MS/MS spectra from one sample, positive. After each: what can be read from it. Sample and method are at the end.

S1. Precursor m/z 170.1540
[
53.0024;4 (C3HO+)
55.0546;9 (C4H7+)
56.9648;2
57.0702;8 (C4H9+)
69.0699;4 (C5H9+)
71.0855;100 (C5H11+ (loss of C5H9NO))
72.0444;10 (C3H6NO+ (loss of C7H14))
83.0853;2
84.0443;18 (C4H6NO+ (loss of C6H14))
86.0959;5 (C5H12N+ (loss of C5H8O))
89.0707;5
100.0242;2
100.0755;8 (C5H10NO+ (loss of C5H10))
114.0913;2
130.0495;8
146.9610;5
163.0389;5
170.1536;68 (C10H20NO+ precursor)
]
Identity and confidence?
Likely formula C10H19NO ([M+H]+, ion C10H20NO+). Energy setting: 27.5.

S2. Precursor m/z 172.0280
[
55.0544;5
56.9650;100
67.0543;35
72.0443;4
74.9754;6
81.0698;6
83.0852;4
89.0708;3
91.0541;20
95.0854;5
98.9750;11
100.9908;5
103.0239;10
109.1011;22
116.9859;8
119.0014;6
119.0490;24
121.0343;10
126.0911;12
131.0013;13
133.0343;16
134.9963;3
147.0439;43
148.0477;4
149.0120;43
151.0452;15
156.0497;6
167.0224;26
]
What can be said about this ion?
Low-mass fragments fit 67.0543 C5H7+, 55.0544 C4H7+. Energy setting: 27.5.

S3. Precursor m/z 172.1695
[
55.0543;1
56.9650;3
57.0337;1 (C3H5O+)
57.0701;27 (C4H9+)
67.0542;2 (C5H7+)
72.0442;6 (C3H6NO+)
98.0123;1
98.9750;2
102.0911;5 (C5H12NO+ (loss of C5H10))
109.1010;1
116.1067;7 (C6H14NO+ (loss of C4H8))
116.9859;1
119.0175;1
126.0908;2
130.1225;2 (C7H16NO+ (loss of C3H6))
134.9965;1
172.1692;100 (C10H22NO+ precursor)
]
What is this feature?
Likely formula C10H21NO ([M+H]+, ion C10H22NO+). Energy setting: 27.5.

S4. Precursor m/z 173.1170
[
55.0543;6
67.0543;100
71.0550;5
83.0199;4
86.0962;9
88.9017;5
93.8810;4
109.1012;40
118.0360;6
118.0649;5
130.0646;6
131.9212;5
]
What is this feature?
Neutral losses: CH2O2 + H2O to 109.1012. Tentative formulas, best first: C9H17O3+ (47% of fragment height). Top candidate: [M+H]+ of C9H16O3. Assuming C9H17O3+: fragments: 109.1012 C8H13+, 67.0543 C5H7+, 55.0543 C4H7+. Energy setting: 27.5.

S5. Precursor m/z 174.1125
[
56.9650;3
69.0699;10 (C5H9+)
86.0963;100 (C5H12N+ (loss of C3H4O3))
128.1069;18 (C7H14NO+ (loss of CH2O2))
132.1017;7 (C6H14NO2+ (loss of C2H2O))
150.9685;5
]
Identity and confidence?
[M+H]+ of C8H15NO3; a weak lead is N-Acetyl-allo-isoleucine, CCC(C)C(NC(C)=O)C(=O)O or something close to it. Energy setting: 27.5.
Possible structures for C8H15NO3 [M+H]+ (probability): N-Acetyl-allo-isoleucine, CCC(C)C(NC(C)=O)C(=O)O 0.63; not listed 0.37

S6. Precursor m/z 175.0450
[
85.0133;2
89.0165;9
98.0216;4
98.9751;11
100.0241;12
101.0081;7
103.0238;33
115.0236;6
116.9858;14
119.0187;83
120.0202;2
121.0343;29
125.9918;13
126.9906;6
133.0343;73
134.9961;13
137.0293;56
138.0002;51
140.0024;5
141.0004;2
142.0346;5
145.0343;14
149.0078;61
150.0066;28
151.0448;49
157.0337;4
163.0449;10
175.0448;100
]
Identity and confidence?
Neutral losses: CH2O to 145.0343, C2H2O to 133.0343. Energy setting: 27.5.

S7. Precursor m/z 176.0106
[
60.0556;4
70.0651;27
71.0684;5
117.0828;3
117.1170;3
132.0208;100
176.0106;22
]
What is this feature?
Neutral losses: CO2 to 132.0208. Tentative formulas, best first: C5H7NO4P+ (44% of fragment height). Energy setting: 27.5.

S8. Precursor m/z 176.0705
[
103.0541;3
130.0650;100 (C9H8N+ indolylmethyl (quinolinium))
176.0702;3 (C10H10NO2+ precursor)
]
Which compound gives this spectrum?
Likely Indole-3-acetic acid, O=C(O)Cc1c[nH]c2ccccc12 (C10H9NO2, [M+H]+). Likely class: Indoles and derivatives. Energy setting: 27.5.
Possible structures for C10H9NO2 [M+H]+ (probability): Indole-3-acetic acid, O=C(O)Cc1c[nH]c2ccccc12 0.70; not listed 0.30

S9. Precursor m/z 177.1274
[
56.9650;40
67.0544;28 (C5H7+)
76.9280;14
79.0540;36 (C6H7+ (loss of C6H10O))
81.0698;42 (C6H9+ (loss of C6H8O))
88.0214;30
89.0383;11 (C7H5+ (loss of C5H12O))
91.0541;36 (C7H7+ (loss of C5H10O))
93.0698;55 (C7H9+ (loss of C5H8O))
98.9753;51
105.0697;28 (C8H9+ (loss of C4H8O))
107.0854;14 (C8H11+ (loss of C4H6O))
116.9857;46
117.0334;37
117.0698;30 (C9H9+ (loss of C3H8O))
131.0692;8
131.0854;30 (C10H11+ (loss of C2H6O))
133.1009;35 (C10H13+ (loss of C2H4O))
134.9966;68
145.0282;16
149.0236;9
149.0591;9
149.1326;13 (C11H17+ (loss of CO))
153.0063;11
159.1172;50 (C12H15+ (loss of H2O))
170.9729;7
177.1269;100 (C12H17O+ precursor)
]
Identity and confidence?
Composition C12H17O+; not identified further. Energy setting: 27.5.

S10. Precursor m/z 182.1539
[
55.0544;7 (C4H7+)
56.9650;7
58.0290;47 (C2H4NO+)
67.0543;30 (C5H7+)
69.0698;79 (C5H9+)
79.0540;11 (C6H7+)
81.0698;32 (C6H9+)
83.0854;5 (C6H11+ (loss of C5H9NO))
84.0807;6 (C5H10N+ (loss of C6H10O))
93.0696;16 (C7H9+ (loss of C4H11NO))
98.9753;21
99.9785;14
105.0696;15 (C8H9+ (loss of C3H11NO))
107.0855;24 (C8H11+ (loss of C3H9NO))
109.1010;48 (C8H13+ (loss of C3H7NO))
114.0912;15 (C6H12NO+ (loss of C5H8))
116.9854;30
117.9891;7
123.1165;5 (C9H15+ (loss of C2H5NO))
126.0914;17 (C7H12NO+ (loss of C4H8))
133.1008;29 (C10H13+ (loss of CH7NO))
134.9964;15
135.1167;30 (C10H15+ (loss of CH5NO))
136.0002;5
138.1275;24 (C9H16N+ (loss of C2H4O))
151.1117;4 (C10H15O+ (loss of CH5N))
153.1278;10 (C10H17O+ (loss of CH3N))
182.1536;100 (C11H20NO+ precursor)
]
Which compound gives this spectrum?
Likely formula C11H19NO ([M+H]+, ion C11H20NO+). Energy setting: 27.5.

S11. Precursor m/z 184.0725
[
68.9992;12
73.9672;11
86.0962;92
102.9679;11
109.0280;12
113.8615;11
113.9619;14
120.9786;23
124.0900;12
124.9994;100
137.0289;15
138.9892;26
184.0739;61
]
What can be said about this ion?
Neutral losses: C3H9N to 124.9994, H3PO4 to 86.0962. Low-mass fragments fit 109.0280 C6H5O2+, 86.0962 C5H12N+. Energy setting: 27.5.

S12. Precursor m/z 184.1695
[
55.0545;100 (C4H7+)
57.0701;71 (C4H9+)
60.9579;24
83.0854;38 (C6H11+)
85.0647;45 (C5H9O+ (loss of C6H13N))
100.1118;96 (C6H14N+ (loss of C5H8O))
101.0084;4
101.9497;28
101.9714;5
102.0910;29 (C5H12NO+ (loss of C6H10))
102.9680;42
114.0908;4
119.0188;56
119.9602;20
120.0200;9
120.9786;54
137.0293;42
137.9708;16
137.9925;4
138.9892;68
139.0179;4
142.0347;5
143.0359;8
155.9811;8
157.0000;23
162.0047;3
179.0399;3
184.1698;17 (C11H22NO+ precursor)
]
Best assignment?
Likely formula C11H21NO ([M+H]+, ion C11H22NO+). Energy setting: 27.5.

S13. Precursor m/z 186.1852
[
55.0546;2
56.9650;11
57.0336;3
57.0701;32 (C4H9+)
60.9577;2
74.0598;8 (C3H8NO+)
84.0443;11
85.0283;14
85.0648;7 (C5H9O+)
100.0751;2
102.0912;75 (C5H12NO+ (loss of C6H12))
102.1276;2
102.9679;2
104.9922;9
114.0547;14
120.9786;5
121.0157;5
121.9820;2
126.0549;18
128.9774;2
137.9832;12
138.9892;6
139.0178;6
139.9938;2
140.0703;2
144.0650;2
181.0284;7
186.1851;100 (C11H24NO+ precursor)
]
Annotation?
[M+H]+ of C11H23NO; a weak lead is N-hexylpentanamide, CCCCCCNC(=O)CCCC or something close to it. Energy setting: 27.5.
Possible structures for C11H23NO [M+H]+ (probability): N-hexylpentanamide, CCCCCCNC(=O)CCCC 0.40; not listed 0.60

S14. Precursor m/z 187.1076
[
56.9650;4
70.0651;63 (C4H8N+)
74.0235;5 (C2H4NO2+)
82.0649;26 (C5H8N+)
84.0441;3
112.9997;9
116.0704;100 (C5H10NO2+ (loss of C3H5NO))
124.0756;4
128.0702;3
141.1023;5 (C7H13N2O+ (loss of CH2O2))
142.0864;3
187.1075;11 (C8H15N2O3+ precursor)
]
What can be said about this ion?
[M+H]+ of C8H14N2O3; probably Alanyl-proline, CC(N)C(=O)N1CCCC1C(=O)O or a near isomer. Likely class: Carboxylic acids and derivatives. Energy setting: 27.5.
Possible structures for C8H14N2O3 [M+H]+ (probability): Alanyl-proline, CC(N)C(=O)N1CCCC1C(=O)O 0.75; not listed 0.25

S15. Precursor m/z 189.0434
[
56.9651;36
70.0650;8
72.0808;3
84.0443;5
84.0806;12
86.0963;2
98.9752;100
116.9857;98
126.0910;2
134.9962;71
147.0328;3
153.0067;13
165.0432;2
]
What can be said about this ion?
Reads as calcium adduct ion (CaC6H13O4+). Energy setting: 27.5.

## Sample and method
Study organism: Zea mays
MS platform: Q Exactive
Project: Reference metabolome of Zea mays, several tissues, redundant spectra removed
